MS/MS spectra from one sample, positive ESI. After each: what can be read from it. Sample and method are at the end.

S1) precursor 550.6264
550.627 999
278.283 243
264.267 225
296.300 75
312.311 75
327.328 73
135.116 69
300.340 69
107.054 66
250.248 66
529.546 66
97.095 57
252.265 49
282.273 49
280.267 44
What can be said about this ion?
Ion formula probably C38H80N+. This scan alone may not settle the call. tR 469 s.

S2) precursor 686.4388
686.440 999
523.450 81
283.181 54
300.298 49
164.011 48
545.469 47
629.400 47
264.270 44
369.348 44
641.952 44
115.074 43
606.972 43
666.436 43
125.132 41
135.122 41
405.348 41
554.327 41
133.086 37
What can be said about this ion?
Tentatively the lipid PS 30:2 (C36H66NO10P, [M+H-H2O]+). tR 445 s.

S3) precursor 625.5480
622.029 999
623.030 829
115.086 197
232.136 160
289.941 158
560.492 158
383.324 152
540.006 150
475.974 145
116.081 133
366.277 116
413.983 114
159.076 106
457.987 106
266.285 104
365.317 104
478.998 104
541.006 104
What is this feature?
The ion is C37H73N2O5+. This scan alone may not settle the call. Much of the strong signal is not assigned to this ion. tR 451 s.

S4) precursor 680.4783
495.267 999 C30H40O4P+ (C12H27N lost)
607.392 525 C38H56O4P+ (C4H11N lost)
551.328 500 C34H48O4P+ (C8H19N lost)
663.452 322 C42H64O4P+ (NH3 lost)
608.394 276
496.273 267
439.204 241 C26H32O4P+
552.333 227
553.340 134
664.453 115
551.248 101
440.202 88 C25H31NO4P+
184.074 83 C5H15NO4P+
609.395 73
551.208 62
665.457 60
537.488 59
327.078 57 C18H16O4P+
Annotation?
Tentatively Tris(2,4-di-tert-butylphenyl)phosphate, CC(C)(C)c1ccc(OP(=O)(Oc2ccc(C(C)(C)C)cc2C(C)(C)C)Oc2ccc(C(C)(C)C)cc2C(C)(C)C)c(C(C)(C)C)c1 (C42H63O4P, [M+NH4]+). Class: Organic phosphoric acids and derivatives. Estimated probability 0.55. tR 443 s.
Chance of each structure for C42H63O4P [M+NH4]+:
  55% Tris(2,4-di-tert-butylphenyl)phosphate, CC(C)(C)c1ccc(OP(=O)(Oc2ccc(C(C)(C)C)cc2C(C)(C)C)Oc2ccc(C(C)(C)C)cc2C(C)(C)C)c(C(C)(C)C)c1
  45% not listed

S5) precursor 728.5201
184.074 999 C5H15NO4P+
146.983 445
544.506 227
542.491 182
668.492 150
523.470 132 C33H63O4+
666.477 124
545.449 112
545.508 87
728.524 80 precursor
669.447 62 C37H66O8P+ (C3H9N lost)
667.486 61
86.097 51 C5H12N+
546.461 50
164.993 49
725.560 49
671.457 44
669.499 43
Best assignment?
Likely the lipid PC 32:3 (C40H74NO8P, [M+H]+). This scan alone may not settle the call. Estimated probability 0.81. tR 482 s.

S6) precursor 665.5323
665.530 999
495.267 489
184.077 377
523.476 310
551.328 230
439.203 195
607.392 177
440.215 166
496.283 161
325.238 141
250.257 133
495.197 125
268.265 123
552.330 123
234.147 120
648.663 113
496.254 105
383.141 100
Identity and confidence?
Unassigned. tR 449 s.

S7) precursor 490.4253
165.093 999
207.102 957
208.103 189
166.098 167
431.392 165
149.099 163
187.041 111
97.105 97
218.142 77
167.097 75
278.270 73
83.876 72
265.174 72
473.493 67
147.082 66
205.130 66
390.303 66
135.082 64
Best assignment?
The ion is C31H56NO3+. This scan alone may not settle the call. tR 465 s.

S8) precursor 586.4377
474.312 999 C28H45NO3P+ (C8H16 lost)
418.251 388 C24H37NO3P+ (C12H24 lost)
530.374 387 C32H53NO3P+ (C4H8 lost)
475.316 383
362.189 257 C20H29NO3P+
264.270 190 C18H34N+
531.377 177
586.439 167 precursor
342.220 129 C18H33NO3P+
476.321 111
419.256 105
324.209 78
282.280 64
280.304 63
282.171 62
306.128 60
532.371 57
363.195 54
Best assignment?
Ion C36H61NO3P+, likely [M+H]+ of C36H60NO3P; structure open. Class: Benzene and substituted derivatives. Estimated probability 0.79. tR 434 s.
Chance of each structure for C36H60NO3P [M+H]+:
  11% CCCCN(CCCC)P(=O)(Oc1ccc(C(C)(C)C)cc1C(C)(C)C)Oc1ccc(C(C)(C)C)cc1C(C)(C)C (in silico)
  3% CC(C)(C)c1cc(C(C)(C)C)c(OP(N)(=O)Oc2c(C(C)(C)C)cc(C(C)(C)C)cc2C(C)(C)C)c(C(C)(C)C)c1 (in silico)
  86% not listed

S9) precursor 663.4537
495.268 999 C30H40O4P+ (C12H24 lost)
551.327 494 C34H48O4P+ (C8H16 lost)
496.270 320
552.328 318
439.204 281 C26H32O4P+
607.394 213 C38H56O4P+ (C4H8 lost)
184.071 152
523.470 131
525.492 124
608.402 124 C38H57O4P+•
211.211 119
383.150 117
663.446 117
553.336 115
384.145 108
441.225 101
268.264 94
497.276 94
What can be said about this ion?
Tentatively Tris(2,4-di-tert-butylphenyl)phosphate, CC(C)(C)c1ccc(OP(=O)(Oc2ccc(C(C)(C)C)cc2C(C)(C)C)Oc2ccc(C(C)(C)C)cc2C(C)(C)C)c(C(C)(C)C)c1 (C42H63O4P, [M+H]+). Class: Organic phosphoric acids and derivatives. Estimated probability 0.67. tR 444 s.
Chance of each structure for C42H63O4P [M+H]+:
  67% Tris(2,4-di-tert-butylphenyl)phosphate, CC(C)(C)c1ccc(OP(=O)(Oc2ccc(C(C)(C)C)cc2C(C)(C)C)Oc2ccc(C(C)(C)C)cc2C(C)(C)C)c(C(C)(C)C)c1
  7% tris(2,6-ditert-butylphenyl) phosphate, CC(C)(C)c1cccc(C(C)(C)C)c1OP(=O)(Oc1c(C(C)(C)C)cccc1C(C)(C)C)Oc1c(C(C)(C)C)cccc1C(C)(C)C
  3% tris(2,5-ditert-butylphenyl) phosphate, CC(C)(C)c1ccc(C(C)(C)C)c(OP(=O)(Oc2cc(C(C)(C)C)ccc2C(C)(C)C)Oc2cc(C(C)(C)C)ccc2C(C)(C)C)c1
  3% tris(2,3-ditert-butylphenyl) phosphate, CC(C)(C)c1cccc(OP(=O)(Oc2cccc(C(C)(C)C)c2C(C)(C)C)Oc2cccc(C(C)(C)C)c2C(C)(C)C)c1C(C)(C)C
  20% not listed

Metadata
Source: Mus musculus
MS platform: impact
This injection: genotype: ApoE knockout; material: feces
Data set: ApoE-Knockout Mice Hypoxia Antibiotics
